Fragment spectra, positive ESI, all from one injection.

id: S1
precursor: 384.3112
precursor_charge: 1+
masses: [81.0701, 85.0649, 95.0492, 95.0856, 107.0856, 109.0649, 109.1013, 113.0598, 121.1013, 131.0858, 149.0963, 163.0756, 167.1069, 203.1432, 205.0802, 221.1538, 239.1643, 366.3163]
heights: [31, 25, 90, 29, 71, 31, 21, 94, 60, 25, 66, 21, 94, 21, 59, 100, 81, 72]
Tentative composition C22H42NO4+. Another ion of the same compound would help confirm this. (p = 0.85). Eluted at 614 s.
Peak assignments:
- m/z 81.0701 C6H9+
- m/z 85.0649 C5H9O+
- m/z 95.0492 C6H7O+
- m/z 95.0856 C7H11+
- m/z 107.0856 C8H11+
- m/z 109.0649 C7H9O+
- m/z 109.1013 C8H13+
- m/z 113.0598 C6H9O2+
- m/z 131.0858 C10H11+
- m/z 149.0963 C10H13O+
- m/z 163.0756 C10H11O2+
- m/z 167.1069 C10H15O2+
- m/z 203.1432 C14H19O+ (loss of C8H23NO3)
- m/z 239.1643 C14H23O3+ (loss of C8H19NO)

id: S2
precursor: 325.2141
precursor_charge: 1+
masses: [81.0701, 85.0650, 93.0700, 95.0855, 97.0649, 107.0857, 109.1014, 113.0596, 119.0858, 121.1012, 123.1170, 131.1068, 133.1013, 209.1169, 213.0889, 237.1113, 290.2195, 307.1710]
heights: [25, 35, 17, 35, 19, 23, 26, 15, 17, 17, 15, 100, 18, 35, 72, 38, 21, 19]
Small ions: 133.1013 C10H13+, 131.1068 C7H15O2+, 123.1170 C9H15+, 119.0858 C9H11+, 113.0596 C6H9O2+, 109.1014 C8H13+, 107.0857 C8H11+, 97.0649 C6H9O+, 95.0855 C7H11+, 93.0700 C7H9+, 85.0650 C5H9O+, 81.0701 C6H9+. No formula scored well. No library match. Eluted at 615 s.

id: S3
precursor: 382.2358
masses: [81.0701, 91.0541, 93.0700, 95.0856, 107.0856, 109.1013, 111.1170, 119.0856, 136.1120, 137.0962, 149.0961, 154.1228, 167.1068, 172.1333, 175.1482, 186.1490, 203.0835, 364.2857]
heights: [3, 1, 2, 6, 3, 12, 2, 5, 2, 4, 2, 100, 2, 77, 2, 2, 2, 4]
Tentative composition C19H37KNO4+. Another ion of the same compound would help confirm this. (p = 0.51). Eluted at 616 s.
Peak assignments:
- m/z 95.0856 C7H11+
- m/z 109.1013 C8H13+
- m/z 119.0856 C9H11+
- m/z 154.1228 C9H16NO+
- m/z 172.1333 C9H18NO2+

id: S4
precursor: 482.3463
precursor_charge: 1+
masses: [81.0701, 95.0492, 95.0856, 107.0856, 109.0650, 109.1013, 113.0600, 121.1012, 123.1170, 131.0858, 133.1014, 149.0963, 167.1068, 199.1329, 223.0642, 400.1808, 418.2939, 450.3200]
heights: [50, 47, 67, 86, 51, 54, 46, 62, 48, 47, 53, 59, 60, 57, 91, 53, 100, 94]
Mass differences fit CH4O to 450.3200. Small ions: 167.1068 C10H15O2+, 149.0963 C10H13O+, 133.1014 C10H13+, 131.0858 C10H11+, 123.1170 C9H15+, 113.0600 C6H9O2+, 109.1013 C8H13+, 109.0650 C7H9O+, 107.0856 C8H11+, 95.0856 C7H11+, 95.0492 C6H7O+, 81.0701 C6H9+. No formula scored well. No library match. Eluted at 619 s.

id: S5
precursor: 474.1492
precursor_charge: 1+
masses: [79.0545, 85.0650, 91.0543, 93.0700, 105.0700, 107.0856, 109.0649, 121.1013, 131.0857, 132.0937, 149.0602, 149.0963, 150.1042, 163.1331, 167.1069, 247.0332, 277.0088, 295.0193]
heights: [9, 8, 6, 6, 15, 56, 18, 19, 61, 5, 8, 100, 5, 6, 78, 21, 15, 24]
Small ions: 167.1069 C10H15O2+, 163.1331 C8H19O3+, 149.0963 C10H13O+, 131.0857 C10H11+, 109.0649 C7H9O+, 107.0856 C8H11+, 105.0700 C8H9+, 93.0700 C7H9+, 91.0543 C7H7+, 85.0650 C5H9O+, 79.0545 C6H7+. No formula scored well. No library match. Eluted at 620 s.

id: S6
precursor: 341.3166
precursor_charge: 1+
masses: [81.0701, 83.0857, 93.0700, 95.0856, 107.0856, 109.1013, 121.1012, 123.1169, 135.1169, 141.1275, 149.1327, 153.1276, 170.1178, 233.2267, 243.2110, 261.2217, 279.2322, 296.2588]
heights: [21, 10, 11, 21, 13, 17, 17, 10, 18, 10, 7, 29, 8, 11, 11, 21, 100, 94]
Mass differences fit C2H7N to 296.2588. Small ions: 170.1178 C9H16NO2+, 153.1276 C10H17O+, 149.1327 C11H17+, 141.1275 C9H17O+, 135.1169 C10H15+, 123.1169 C9H15+, 109.1013 C8H13+, 107.0856 C8H11+, 95.0856 C7H11+, 93.0700 C7H9+, 83.0857 C6H11+, 81.0701 C6H9+. Candidate ion formulas, none certain: C20H41N2O2+, score 0.34. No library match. Eluted at 621 s.

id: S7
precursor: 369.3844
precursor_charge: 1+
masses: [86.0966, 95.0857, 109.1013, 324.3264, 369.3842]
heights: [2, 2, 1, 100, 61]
[M+H]+ of C23H48N2O; probably Stearamidopropyl dimethylamine, CCCCCCCCCCCCCCCCCC(=O)NCCCN(C)C or a near isomer. Likely class: Fatty Acyls. (p = 0.81). Eluted at 621 s.
Peak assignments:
- m/z 324.3264 C21H42NO+ (loss of C2H7N)
- m/z 369.3842 C23H49N2O+ precursor
Ranked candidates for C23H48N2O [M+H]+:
- Stearamidopropyl dimethylamine, CCCCCCCCCCCCCCCCCC(=O)NCCCN(C)C, p=0.81
- not listed, p=0.19

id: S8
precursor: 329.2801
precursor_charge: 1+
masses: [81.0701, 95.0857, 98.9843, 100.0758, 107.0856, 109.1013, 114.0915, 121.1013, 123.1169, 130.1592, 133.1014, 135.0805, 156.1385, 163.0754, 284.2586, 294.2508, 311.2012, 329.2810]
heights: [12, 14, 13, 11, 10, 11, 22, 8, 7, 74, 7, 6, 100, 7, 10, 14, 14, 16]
Small ions: 156.1385 C9H18NO+, 130.1592 C8H20N+, 123.1169 C9H15+, 114.0915 C6H12NO+, 109.1013 C8H13+, 107.0856 C8H11+, 100.0758 C5H10NO+, 95.0857 C7H11+, 81.0701 C6H9+. Candidate ion formulas, none certain: C18H37N2O3+, score 0.43. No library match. Eluted at 622 s.

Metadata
Source given for the study: environmental samples
Instrument: Q Exactive
Study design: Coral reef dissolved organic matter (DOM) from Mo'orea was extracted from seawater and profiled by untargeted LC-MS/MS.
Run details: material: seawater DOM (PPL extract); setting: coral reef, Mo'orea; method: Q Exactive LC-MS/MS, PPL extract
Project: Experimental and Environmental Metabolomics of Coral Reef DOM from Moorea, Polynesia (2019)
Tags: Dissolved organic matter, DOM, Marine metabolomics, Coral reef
